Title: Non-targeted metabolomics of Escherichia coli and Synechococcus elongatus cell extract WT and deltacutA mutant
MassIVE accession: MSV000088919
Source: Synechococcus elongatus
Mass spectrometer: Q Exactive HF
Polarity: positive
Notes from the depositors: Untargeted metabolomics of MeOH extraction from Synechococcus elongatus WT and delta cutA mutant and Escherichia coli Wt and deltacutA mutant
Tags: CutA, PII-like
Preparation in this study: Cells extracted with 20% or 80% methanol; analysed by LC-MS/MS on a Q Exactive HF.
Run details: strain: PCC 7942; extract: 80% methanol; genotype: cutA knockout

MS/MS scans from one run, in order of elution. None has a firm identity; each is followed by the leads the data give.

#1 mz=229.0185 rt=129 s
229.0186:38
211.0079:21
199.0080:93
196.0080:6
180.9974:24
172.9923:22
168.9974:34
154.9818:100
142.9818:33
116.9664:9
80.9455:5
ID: Mass differences fit H2O to 211.0079, CH2O to 199.0080, C2H4O2 to 168.9974.

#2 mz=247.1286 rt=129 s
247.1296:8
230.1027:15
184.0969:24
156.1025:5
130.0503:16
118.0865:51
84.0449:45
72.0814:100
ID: Likely gamma-glutamylvaline, CC(C)C(NC(=O)CCC(N)C(=O)O)C(=O)O (C10H18N2O5, [M+H]+). (p = 0.71).
Candidates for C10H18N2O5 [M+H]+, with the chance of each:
gamma-glutamylvaline, CC(C)C(NC(=O)CCC(N)C(=O)O)C(=O)O, p=0.71
2-amino-5-[[(1S)-1-carboxybutyl]amino]-5-oxopentanoic acid, CCCC(NC(=O)CCC(N)C(=O)O)C(=O)O, p=0.04
other, p=0.25

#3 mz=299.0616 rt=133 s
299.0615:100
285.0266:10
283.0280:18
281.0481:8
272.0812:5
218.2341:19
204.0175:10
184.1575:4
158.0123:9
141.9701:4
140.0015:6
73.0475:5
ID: Reads as metal adduct ion. This scan alone may not settle the call. (p = 0.73)
